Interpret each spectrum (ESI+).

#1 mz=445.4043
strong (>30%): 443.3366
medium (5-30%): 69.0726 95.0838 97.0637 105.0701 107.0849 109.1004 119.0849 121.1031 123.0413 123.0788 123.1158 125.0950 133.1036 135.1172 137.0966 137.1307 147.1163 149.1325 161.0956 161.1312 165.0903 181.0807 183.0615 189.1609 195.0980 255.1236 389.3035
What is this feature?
Tentative composition C30H53O2+. tR 357 s.

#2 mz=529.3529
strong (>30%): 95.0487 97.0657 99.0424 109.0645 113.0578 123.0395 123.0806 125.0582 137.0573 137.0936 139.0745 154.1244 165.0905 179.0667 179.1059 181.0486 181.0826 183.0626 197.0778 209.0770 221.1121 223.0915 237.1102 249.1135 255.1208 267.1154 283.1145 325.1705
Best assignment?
Tentative composition C32H49O6+. tR 358 s.

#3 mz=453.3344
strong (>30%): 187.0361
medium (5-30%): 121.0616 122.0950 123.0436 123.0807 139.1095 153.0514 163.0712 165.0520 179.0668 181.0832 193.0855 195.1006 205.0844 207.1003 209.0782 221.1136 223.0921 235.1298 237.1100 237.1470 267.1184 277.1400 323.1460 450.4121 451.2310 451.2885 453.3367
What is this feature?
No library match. No confident formula. tR 454 s.

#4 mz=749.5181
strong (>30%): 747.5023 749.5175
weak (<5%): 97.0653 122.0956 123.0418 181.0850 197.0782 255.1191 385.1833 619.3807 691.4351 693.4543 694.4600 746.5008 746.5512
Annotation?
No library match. Tentative formulas, best first: C41H74NaO10+ (87% of fragment height). tR 456 s.

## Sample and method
Organism or sample type: Paraphoma fimeti
Acquired on: impact HD
Preparation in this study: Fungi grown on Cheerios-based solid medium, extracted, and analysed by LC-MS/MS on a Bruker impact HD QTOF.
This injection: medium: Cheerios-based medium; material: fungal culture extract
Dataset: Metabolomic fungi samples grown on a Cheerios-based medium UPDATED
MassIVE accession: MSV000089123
